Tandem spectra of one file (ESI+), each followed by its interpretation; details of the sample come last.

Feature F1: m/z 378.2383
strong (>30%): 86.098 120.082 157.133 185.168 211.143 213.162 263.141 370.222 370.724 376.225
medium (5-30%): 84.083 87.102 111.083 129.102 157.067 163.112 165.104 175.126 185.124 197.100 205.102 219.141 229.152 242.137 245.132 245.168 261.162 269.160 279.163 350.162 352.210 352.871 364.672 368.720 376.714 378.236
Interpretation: Ion formula probably C20H32N3O4+. Elutes at 196 s.

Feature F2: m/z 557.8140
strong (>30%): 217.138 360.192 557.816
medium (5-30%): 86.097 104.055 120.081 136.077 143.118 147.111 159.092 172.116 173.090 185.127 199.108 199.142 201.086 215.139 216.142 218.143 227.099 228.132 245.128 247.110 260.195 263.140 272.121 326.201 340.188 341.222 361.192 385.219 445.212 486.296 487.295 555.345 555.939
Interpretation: Low-mass fragments fit 136.077 C8H10NO+, 120.081 C8H10N+, 86.097 C5H12N+. No formula scored well. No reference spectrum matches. Elutes at 202 s.

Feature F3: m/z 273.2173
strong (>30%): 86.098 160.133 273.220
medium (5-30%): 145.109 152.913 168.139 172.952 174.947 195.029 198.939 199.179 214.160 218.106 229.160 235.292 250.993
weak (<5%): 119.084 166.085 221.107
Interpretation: Ion formula probably C14H29N2O3+. Class: Carboxylic acids and derivatives. Elutes at 223 s.

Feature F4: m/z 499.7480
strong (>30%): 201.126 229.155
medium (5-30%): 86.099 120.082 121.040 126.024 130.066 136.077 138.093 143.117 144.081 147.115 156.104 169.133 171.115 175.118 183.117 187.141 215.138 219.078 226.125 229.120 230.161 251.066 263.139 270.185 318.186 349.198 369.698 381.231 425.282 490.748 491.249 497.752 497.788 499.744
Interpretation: Low-mass fragments fit 144.081 C10H10N+, 130.066 C9H8N+, 120.082 C8H10N+. No formula scored well. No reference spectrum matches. Elutes at 210 s.

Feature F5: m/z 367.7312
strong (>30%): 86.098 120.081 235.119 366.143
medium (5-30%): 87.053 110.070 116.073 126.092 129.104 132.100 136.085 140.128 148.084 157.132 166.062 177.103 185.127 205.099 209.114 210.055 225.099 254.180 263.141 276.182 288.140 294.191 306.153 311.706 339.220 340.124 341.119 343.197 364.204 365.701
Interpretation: Low-mass fragments fit 126.092 C7H12NO+, 120.081 C8H10N+. No formula scored well. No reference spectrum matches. Elutes at 196 s.

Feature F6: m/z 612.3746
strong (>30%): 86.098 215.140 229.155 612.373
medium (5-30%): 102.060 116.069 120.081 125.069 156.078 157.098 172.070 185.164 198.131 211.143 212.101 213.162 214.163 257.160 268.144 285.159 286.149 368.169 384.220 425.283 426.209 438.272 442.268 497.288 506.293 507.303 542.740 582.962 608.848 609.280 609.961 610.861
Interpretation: Ion C28H50N7O8+, likely [M+H]+ of C28H49N7O8; structure open. This scan alone may not settle the call. Elutes at 206 s.

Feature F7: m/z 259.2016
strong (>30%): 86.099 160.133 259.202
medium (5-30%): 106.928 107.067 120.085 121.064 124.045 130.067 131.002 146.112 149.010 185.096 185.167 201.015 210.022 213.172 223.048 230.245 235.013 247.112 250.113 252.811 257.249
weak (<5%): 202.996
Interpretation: Ion formula probably C13H27N2O3+. Elutes at 196 s.

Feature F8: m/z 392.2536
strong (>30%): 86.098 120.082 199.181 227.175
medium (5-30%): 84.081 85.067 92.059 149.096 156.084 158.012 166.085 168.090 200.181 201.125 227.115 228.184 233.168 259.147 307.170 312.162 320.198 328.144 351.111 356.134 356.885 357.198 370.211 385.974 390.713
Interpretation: Ion C21H34N3O4+, likely [M+H]+ of C21H33N3O4; structure open. Elutes at 212 s.

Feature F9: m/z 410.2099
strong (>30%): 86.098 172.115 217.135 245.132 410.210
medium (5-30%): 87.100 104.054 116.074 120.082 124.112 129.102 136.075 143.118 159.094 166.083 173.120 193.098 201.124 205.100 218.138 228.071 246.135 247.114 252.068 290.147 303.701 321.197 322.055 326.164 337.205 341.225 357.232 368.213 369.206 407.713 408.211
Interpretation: Ion C20H32N3O4S+, likely [M+H]+ of C20H31N3O4S; structure open. Elutes at 200 s.
Candidates for C20H31N3O4S [M+H]+, with the chance of each: Met-Leu-Phe acetate salt, CSCCC(N)C(=O)NC(CC(C)C)C(=O)NC(Cc1ccccc1)C(=O)O 21%; Leu-Met-Phe, CSCCC(NC(=O)C(N)CC(C)C)C(=O)NC(Cc1ccccc1)C(=O)O 18%; Met-Ile-Phe, CCC(C)C(NC(=O)C(N)CCSC)C(=O)NC(Cc1ccccc1)C(=O)O 11%; Ile-Met-Phe, CCC(C)C(N)C(=O)NC(CCSC)C(=O)NC(Cc1ccccc1)C(=O)O 9%; none of these 41%

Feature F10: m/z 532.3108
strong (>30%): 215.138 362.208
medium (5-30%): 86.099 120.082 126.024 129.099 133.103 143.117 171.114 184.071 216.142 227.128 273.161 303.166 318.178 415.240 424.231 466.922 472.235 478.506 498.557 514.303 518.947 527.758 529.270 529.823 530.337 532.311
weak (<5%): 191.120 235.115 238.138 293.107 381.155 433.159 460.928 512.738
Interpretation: Ion formula probably C27H42N5O6+. This scan alone may not settle the call. Elutes at 224 s.

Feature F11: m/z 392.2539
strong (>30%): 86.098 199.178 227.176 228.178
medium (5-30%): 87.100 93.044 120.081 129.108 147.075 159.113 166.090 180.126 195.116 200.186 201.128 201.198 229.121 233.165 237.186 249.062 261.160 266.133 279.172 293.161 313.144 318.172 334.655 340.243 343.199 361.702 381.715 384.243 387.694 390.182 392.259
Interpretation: Ion formula C21H34N3O4+; adduct and structure open. This scan alone may not settle the call. Elutes at 210 s.

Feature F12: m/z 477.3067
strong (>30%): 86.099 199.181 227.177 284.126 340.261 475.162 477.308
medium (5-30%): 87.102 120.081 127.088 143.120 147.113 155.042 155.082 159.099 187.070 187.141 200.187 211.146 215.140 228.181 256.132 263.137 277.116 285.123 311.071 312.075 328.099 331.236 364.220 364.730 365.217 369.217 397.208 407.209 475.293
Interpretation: Low-mass fragments fit 147.113 C6H15N2O2+, 127.088 C6H11N2O+, 120.081 C8H10N+. No formula scored well. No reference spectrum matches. Elutes at 204 s.

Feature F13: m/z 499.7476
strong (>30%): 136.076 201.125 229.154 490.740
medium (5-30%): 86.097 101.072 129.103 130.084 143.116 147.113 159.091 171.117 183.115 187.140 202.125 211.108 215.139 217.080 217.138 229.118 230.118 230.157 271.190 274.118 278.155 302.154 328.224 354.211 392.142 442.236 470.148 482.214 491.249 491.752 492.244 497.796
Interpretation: Low-mass fragments fit 136.076 C8H10NO+, 129.103 C6H13N2O+, 86.097 C5H12N+. No formula scored well. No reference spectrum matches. Elutes at 209 s.

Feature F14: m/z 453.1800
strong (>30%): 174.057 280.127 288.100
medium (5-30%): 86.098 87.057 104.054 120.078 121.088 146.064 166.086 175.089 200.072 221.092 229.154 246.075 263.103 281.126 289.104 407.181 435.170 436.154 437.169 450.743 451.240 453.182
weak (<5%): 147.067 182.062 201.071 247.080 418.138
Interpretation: Mass differences fit NH3 to 436.154. Ion C20H29N4O6S+, likely [M+H]+ of C20H28N4O6S; structure open. Class: Polypeptides. Elutes at 202 s.
Candidates for C20H28N4O6S [M+H]+, with the chance of each: CSCCC(NC(C)=O)C(=O)NC(CC(N)=O)C(=O)NC(Cc1ccccc1)C(=O)O (in silico) 22%; none of these 78%

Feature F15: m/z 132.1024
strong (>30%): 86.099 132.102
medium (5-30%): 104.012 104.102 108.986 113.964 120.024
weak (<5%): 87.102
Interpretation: Ion formula C6H14NO2+; adduct and structure open. This scan alone may not settle the call. Elutes at 215 s.

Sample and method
Source: Mus musculus
Instrument: maXis
Method: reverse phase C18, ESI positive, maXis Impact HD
Strain: C57Bl/6
Time: 11 months
Genotype: Iga knockout
Health: SI, NASH, obese, no IgA
Treatment: high-fat diet
Antibiotics: none
Material: feces
Extract: ethanol-water (9:1)
Data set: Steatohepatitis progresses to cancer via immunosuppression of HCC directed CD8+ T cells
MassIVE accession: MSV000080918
